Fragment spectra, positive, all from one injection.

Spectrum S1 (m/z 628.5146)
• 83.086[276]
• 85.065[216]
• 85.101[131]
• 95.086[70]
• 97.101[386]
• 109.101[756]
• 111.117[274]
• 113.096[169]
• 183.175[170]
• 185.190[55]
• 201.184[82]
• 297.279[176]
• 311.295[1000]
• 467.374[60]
Ion formula probably C36H70NO7+. Retention 10.8 min.
Assigned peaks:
83.086 C6H11+
85.065 C5H9O+
85.101 C6H13+
95.086 C7H11+
97.101 C7H13+
109.101 C8H13+
111.117 C8H15+
113.096 C7H13O+
183.175 C12H23O+
185.190 C12H25O+
201.184 C12H25O2+
297.279 C19H37O2+
311.295 C20H39O2+
467.374 C28H51O5+

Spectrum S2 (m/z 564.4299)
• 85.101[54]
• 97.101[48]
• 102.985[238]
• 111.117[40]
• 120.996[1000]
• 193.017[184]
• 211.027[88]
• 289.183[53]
C30H62NO6S+; most likely C30H58O6S as [M+NH4]+. No structure assigned. Retention 10.5 min.
Ranked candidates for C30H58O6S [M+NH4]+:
46% Propanoic acid, 3,3'-sulfonylbis-, didodecyl ester, CCCCCCCCCCCCOC(=O)CCS(=O)(=O)CCC(=O)OCCCCCCCCCCCC
54% not listed
Assigned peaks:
85.101 C6H13+
97.101 C7H13+
102.985 C3H3O2S+
120.996 C3H5O3S+
193.017 C6H9O5S+
211.027 C6H11O6S+
289.183 C15H29O3S+

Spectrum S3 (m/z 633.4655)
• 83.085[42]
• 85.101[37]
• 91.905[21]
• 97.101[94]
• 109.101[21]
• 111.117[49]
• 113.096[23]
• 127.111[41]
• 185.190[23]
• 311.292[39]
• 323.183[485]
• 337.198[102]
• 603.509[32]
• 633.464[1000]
Small ions: 111.117 C8H15+, 97.101 C7H13+, 85.101 C6H13+, 83.085 C6H11+. Formula: undetermined. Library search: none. Retention 10.9 min.

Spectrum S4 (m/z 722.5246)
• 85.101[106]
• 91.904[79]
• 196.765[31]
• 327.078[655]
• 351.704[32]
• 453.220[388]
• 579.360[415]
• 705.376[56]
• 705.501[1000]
Ion formula probably C45H73NO4P+. Retention 10.9 min.
Ranked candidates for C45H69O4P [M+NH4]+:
20% tris(4-nonylphenyl) phosphate, CCCCCCCCCc1ccc(OP(=O)(Oc2ccc(CCCCCCCCC)cc2)Oc2ccc(CCCCCCCCC)cc2)cc1
5% tris(2-nonylphenyl) phosphate, CCCCCCCCCc1ccccc1OP(=O)(Oc1ccccc1CCCCCCCCC)Oc1ccccc1CCCCCCCCC
3% (3-nonylphenyl) bis(4-nonylphenyl) phosphate, CCCCCCCCCc1ccc(OP(=O)(Oc2ccc(CCCCCCCCC)cc2)Oc2cccc(CCCCCCCCC)c2)cc1
3% CC(C)CCCCCCc1ccc(OP(=O)(Oc2ccc(CCCCCCC(C)C)cc2)Oc2ccc(CCCCCCC(C)C)cc2)cc1 (in silico)
69% not listed
Assigned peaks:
85.101 C6H13+
327.078 C18H16O4P+
453.220 C27H34O4P+
579.360 C36H52O4P+
705.501 C45H70O4P+ (loss of NH3)

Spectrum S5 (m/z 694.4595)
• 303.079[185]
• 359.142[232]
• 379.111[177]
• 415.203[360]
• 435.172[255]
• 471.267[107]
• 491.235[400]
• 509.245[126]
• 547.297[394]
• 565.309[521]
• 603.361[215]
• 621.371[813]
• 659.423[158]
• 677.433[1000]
Ion formula probably C42H65NO5P+. Retention 10.7 min.
Assigned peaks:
415.203 C24H32O4P+
471.267 C28H40O4P+
509.245 C30H38O5P+
565.309 C34H46O5P+
621.371 C38H54O5P+ (loss of C4H11N)
659.423 C42H60O4P+ (loss of H2O + NH3)
677.433 C42H62O5P+ (loss of NH3)

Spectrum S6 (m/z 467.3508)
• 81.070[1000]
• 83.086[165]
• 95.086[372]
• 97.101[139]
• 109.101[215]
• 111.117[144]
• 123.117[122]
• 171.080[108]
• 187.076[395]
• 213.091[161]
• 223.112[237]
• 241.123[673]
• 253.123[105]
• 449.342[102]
C31H47O3+; most likely C31H46O3 as [M+H]+. No structure assigned. Class: Prenol lipids. Retention 10.5 min.
Ranked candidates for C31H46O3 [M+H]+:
18% Phytonadione epoxide, (E,2S,3R)-, CC(=CCC12OC1(C)C(=O)c1ccccc1C2=O)CCCC(C)CCCC(C)CCCC(C)C
9% omega-hydroxyphylloquinone, CC(=CCC1=C(C)C(=O)c2ccccc2C1=O)CCCC(C)CCCC(C)CCCC(C)CO
6% CC(=CCC1=C(C)C(=O)c2ccccc2C1=O)CC(O)CC(C)CCCC(C)CCCC(C)C
67% not listed
Assigned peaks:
81.070 C6H9+
83.086 C6H11+
95.086 C7H11+
97.101 C7H13+
109.101 C8H13+
111.117 C8H15+
123.117 C9H15+
171.080 C12H11O+
187.076 C12H11O2+
213.091 C14H13O2+
223.112 C16H15O+
241.123 C16H17O2+
253.123 C17H17O2+
449.342 C31H45O2+ (loss of H2O)

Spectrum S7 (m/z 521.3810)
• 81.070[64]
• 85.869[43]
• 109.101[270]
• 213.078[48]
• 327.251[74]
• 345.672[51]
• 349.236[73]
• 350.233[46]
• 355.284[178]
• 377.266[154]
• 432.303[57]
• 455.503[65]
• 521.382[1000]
C29H54NaO6+; most likely C29H54O6 as [M+Na]+. No structure assigned. Class: Glycerolipids. Retention 10.4 min.
Assigned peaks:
81.070 C6H9+
109.101 C8H13+
327.251 C17H36NaO4+
349.236 C19H34NaO4+
377.266 C21H38NaO4+
521.382 precursor

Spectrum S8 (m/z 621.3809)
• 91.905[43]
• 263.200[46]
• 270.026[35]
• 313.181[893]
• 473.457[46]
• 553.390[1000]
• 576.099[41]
Formula candidates: C38H53O7+ (73% of fragment height). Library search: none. Retention 10.5 min.

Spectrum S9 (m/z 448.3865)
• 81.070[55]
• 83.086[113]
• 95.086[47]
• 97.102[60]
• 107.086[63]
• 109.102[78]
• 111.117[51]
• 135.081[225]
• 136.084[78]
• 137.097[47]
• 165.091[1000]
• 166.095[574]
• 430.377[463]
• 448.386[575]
C29H51O3+; most likely C29H50O3 as [M+H]+. No structure assigned. Class: Prenol lipids. What was isolated is the M+1 isotope of that ion. Retention 10.5 min.

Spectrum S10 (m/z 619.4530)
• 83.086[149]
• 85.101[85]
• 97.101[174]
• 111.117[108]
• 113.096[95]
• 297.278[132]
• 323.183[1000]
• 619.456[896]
C35H64NaO7+; most likely C35H64O7 as [M+Na]+. No structure assigned. This ion alone may not settle the call. Retention 10.9 min.
Assigned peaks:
83.086 C6H11+
85.101 C6H13+
97.101 C7H13+
111.117 C8H15+
113.096 C7H13O+
297.278 C19H37O2+
323.183 C16H28NaO5+
619.456 precursor

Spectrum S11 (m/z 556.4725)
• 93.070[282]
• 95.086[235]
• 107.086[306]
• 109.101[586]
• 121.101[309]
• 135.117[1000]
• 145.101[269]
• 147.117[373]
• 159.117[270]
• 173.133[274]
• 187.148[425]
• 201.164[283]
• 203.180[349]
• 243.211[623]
Ion formula probably C36H62NO3+. Retention 10.6 min.
Assigned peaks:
93.070 C7H9+
95.086 C7H11+
107.086 C8H11+
109.101 C8H13+
121.101 C9H13+
135.117 C10H15+
145.101 C11H13+
147.117 C11H15+
159.117 C12H15+
173.133 C13H17+
187.148 C14H19+
201.164 C15H21+
203.180 C15H23+
243.211 C18H27+

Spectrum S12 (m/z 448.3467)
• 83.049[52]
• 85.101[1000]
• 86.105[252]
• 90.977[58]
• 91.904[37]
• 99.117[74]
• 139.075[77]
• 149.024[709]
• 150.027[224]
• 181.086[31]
Small ions: 99.117 C7H15+, 85.101 C6H13+, 83.049 C5H7O+. Formula: undetermined. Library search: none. Retention 10.2 min.

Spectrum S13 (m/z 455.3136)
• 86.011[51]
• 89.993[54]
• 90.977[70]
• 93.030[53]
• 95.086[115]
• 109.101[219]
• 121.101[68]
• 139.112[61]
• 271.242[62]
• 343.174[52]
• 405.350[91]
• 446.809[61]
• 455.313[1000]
Small ions: 139.112 C9H15O+, 121.101 C9H13+, 109.101 C8H13+, 95.086 C7H11+. Formula: undetermined. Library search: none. Retention 10.2 min.

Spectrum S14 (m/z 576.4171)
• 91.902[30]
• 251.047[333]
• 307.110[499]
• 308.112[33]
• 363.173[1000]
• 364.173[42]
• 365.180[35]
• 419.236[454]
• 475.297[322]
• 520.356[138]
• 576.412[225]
Neutral losses: C4H8 to 520.356. Formula candidates: C34H59NO4P+ (84% of fragment height). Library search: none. Retention 10.1 min.

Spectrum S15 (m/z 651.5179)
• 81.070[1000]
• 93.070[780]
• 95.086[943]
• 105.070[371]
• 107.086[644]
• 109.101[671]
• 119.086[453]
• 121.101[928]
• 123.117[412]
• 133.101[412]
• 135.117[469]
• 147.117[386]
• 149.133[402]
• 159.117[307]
Small ions: 159.117 C12H15+, 149.133 C11H17+, 147.117 C11H15+, 135.117 C10H15+, 133.101 C10H13+, 123.117 C9H15+, 121.101 C9H13+, 119.086 C9H11+, 109.101 C8H13+, 107.086 C8H11+, 105.070 C8H9+, 95.086 C7H11+, 93.070 C7H9+, 81.070 C6H9+. Formula candidates: C39H71O7+ (100% of fragment height). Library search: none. Retention 10.9 min.

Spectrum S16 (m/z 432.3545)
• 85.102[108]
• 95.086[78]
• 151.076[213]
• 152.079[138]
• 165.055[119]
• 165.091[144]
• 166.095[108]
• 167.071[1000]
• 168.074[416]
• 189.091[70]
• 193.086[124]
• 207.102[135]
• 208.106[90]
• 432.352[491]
Small ions: 95.086 C7H11+, 85.102 C6H13+. Formula: undetermined. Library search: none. Retention 10.5 min.

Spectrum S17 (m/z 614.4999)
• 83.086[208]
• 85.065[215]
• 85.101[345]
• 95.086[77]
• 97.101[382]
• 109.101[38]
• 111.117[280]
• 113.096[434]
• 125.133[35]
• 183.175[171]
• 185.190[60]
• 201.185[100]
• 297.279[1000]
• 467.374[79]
C35H68NO7+; most likely C35H64O7 as [M+NH4]+. No structure assigned. Retention 10.6 min.
Assigned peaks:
83.086 C6H11+
85.065 C5H9O+
85.101 C6H13+
95.086 C7H11+
97.101 C7H13+
111.117 C8H15+
113.096 C7H13O+
183.175 C12H23O+
185.190 C12H25O+
201.185 C12H25O2+
297.279 C19H37O2+
467.374 C28H51O5+

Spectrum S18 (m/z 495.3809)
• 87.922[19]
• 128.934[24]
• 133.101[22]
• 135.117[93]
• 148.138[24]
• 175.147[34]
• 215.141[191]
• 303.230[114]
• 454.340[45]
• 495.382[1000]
Ion formula probably C31H52NaO3+. Retention 10.3 min.
Assigned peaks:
133.101 C10H13+
135.117 C10H15+
215.141 C13H20NaO+
303.230 C18H32NaO2+
454.340 C28H47NaO3+•
495.382 precursor

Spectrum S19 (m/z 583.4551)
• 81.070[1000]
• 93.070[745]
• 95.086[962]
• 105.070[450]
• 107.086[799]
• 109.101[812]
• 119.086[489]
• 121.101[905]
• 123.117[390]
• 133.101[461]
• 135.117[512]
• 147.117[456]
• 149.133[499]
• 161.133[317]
Small ions: 161.133 C12H17+, 149.133 C11H17+, 147.117 C11H15+, 135.117 C10H15+, 133.101 C10H13+, 123.117 C9H15+, 121.101 C9H13+, 119.086 C9H11+, 109.101 C8H13+, 107.086 C8H11+, 105.070 C8H9+, 95.086 C7H11+, 93.070 C7H9+, 81.070 C6H9+. Formula candidates: C34H63O7+ (100% of fragment height). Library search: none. Retention 10.0 min.

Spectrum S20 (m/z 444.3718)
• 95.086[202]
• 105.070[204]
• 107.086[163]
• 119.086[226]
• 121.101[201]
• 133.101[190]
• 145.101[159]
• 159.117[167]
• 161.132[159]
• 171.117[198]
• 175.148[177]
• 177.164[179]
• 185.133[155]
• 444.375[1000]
Small ions: 171.117 C13H15+, 161.132 C12H17+, 159.117 C12H15+, 145.101 C11H13+, 133.101 C10H13+, 121.101 C9H13+, 119.086 C9H11+, 107.086 C8H11+, 105.070 C8H9+, 95.086 C7H11+. Formula: undetermined. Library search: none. Retention 11.0 min.

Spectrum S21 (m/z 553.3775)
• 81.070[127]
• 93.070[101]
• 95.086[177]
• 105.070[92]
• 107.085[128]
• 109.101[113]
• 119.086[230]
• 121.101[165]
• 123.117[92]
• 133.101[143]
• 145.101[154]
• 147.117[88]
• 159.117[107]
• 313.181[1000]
Small ions: 159.117 C12H15+, 147.117 C11H15+, 145.101 C11H13+, 133.101 C10H13+, 123.117 C9H15+, 121.101 C9H13+, 119.086 C9H11+, 109.101 C8H13+, 107.085 C8H11+, 105.070 C8H9+, 95.086 C7H11+, 93.070 C7H9+, 81.070 C6H9+. Formula: undetermined. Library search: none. Retention 10.5 min.

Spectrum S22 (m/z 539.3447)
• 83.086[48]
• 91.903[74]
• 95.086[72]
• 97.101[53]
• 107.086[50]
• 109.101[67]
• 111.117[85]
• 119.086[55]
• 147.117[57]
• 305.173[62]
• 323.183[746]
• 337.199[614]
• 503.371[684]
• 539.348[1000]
Small ions: 147.117 C11H15+, 119.086 C9H11+, 111.117 C8H15+, 109.101 C8H13+, 107.086 C8H11+, 97.101 C7H13+, 95.086 C7H11+, 83.086 C6H11+. Formula: undetermined. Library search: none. Retention 10.2 min.

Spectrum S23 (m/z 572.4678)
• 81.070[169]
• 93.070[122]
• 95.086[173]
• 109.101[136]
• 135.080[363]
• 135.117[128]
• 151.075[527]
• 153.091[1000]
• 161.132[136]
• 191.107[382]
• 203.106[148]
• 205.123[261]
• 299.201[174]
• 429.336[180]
C36H62NO4+; most likely C36H58O4 as [M+NH4]+. No structure assigned. Retention 10.6 min.
Assigned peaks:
81.070 C6H9+
93.070 C7H9+
95.086 C7H11+
109.101 C8H13+
135.080 C9H11O+
135.117 C10H15+
151.075 C9H11O2+
153.091 C9H13O2+
161.132 C12H17+
191.107 C12H15O2+
205.123 C13H17O2+
299.201 C20H27O2+
429.336 C28H45O3+

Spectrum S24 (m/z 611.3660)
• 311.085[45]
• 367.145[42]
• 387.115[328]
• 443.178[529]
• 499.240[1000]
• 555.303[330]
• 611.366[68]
Ion formula probably C40H52O3P+. Class: Benzene and substituted derivatives. Retention 10.3 min.
Ranked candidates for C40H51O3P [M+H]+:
10% CC(C)(C)c1ccc(OP(Oc2ccc(-c3ccccc3)cc2)Oc2ccc(C(C)(C)C)cc2C(C)(C)C)c(C(C)(C)C)c1 (in silico)
90% not listed
Assigned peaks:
367.145 C22H24O3P+
387.115 C24H20O3P+
443.178 C28H28O3P+
499.240 C32H36O3P+
555.303 C36H44O3P+ (loss of C4H8)
611.366 precursor

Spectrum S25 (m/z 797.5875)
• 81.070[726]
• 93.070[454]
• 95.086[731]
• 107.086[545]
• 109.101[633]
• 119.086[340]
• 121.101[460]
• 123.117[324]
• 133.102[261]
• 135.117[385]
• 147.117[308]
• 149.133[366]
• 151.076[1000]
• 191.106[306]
Small ions: 149.133 C11H17+, 147.117 C11H15+, 135.117 C10H15+, 133.102 C10H13+, 123.117 C9H15+, 121.101 C9H13+, 119.086 C9H11+, 109.101 C8H13+, 107.086 C8H11+, 95.086 C7H11+, 93.070 C7H9+, 81.070 C6H9+. Formula: undetermined. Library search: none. Retention 10.5 min.

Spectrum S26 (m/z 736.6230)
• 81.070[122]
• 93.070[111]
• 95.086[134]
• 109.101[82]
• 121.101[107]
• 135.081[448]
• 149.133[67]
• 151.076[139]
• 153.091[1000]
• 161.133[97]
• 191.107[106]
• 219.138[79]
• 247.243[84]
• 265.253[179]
Small ions: 161.133 C12H17+, 149.133 C11H17+, 121.101 C9H13+, 109.101 C8H13+, 95.086 C7H11+, 93.070 C7H9+, 81.070 C6H9+. Formula candidates: C48H82NO4+ (100% of fragment height); C41H87NO7P+ (100% of fragment height). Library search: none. Retention 10.7 min.

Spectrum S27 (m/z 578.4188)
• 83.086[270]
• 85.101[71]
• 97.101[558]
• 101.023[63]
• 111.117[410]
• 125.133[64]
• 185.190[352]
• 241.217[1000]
Formula candidates: C30H61NO7P+ (100% of fragment height); C37H56NO4+ (100% of fragment height). The first would be C30H60NO7P as [M+H]+. Assuming C30H61NO7P+: fragments: 241.217 C15H29O2+, 185.190 C12H25O+, 125.133 C9H17+, 111.117 C8H15+, 101.023 C4H5O3+, 97.101 C7H13+, 85.101 C6H13+, 83.086 C6H11+. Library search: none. Retention 10.4 min.

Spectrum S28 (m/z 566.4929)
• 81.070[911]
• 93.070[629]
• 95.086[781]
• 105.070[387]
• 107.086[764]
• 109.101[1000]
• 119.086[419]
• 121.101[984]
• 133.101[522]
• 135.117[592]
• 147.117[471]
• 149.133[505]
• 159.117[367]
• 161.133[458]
Ion formula probably C38H64NO2+. Retention 10.8 min.
Assigned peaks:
81.070 C6H9+
93.070 C7H9+
95.086 C7H11+
105.070 C8H9+
107.086 C8H11+
109.101 C8H13+
119.086 C9H11+
121.101 C9H13+
133.101 C10H13+
135.117 C10H15+
147.117 C11H15+
149.133 C11H17+
159.117 C12H15+
161.133 C12H17+

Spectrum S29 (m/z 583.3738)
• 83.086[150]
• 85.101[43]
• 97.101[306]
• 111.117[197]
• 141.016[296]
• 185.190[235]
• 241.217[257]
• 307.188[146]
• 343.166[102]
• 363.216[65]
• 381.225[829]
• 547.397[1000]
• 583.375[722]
Neutral losses: HCl to 547.397. Small ions: 111.117 C8H15+, 97.101 C7H13+, 83.086 C6H11+. Formula: undetermined. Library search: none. Retention 10.4 min.

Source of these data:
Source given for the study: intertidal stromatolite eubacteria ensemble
MS platform: Q Exactive
Preparation in this study: Stromatolite extracts and Combiflash C18 fractions analysed by LC-MS/MS on a Q Exactive.
Setting: intertidal pool
Project: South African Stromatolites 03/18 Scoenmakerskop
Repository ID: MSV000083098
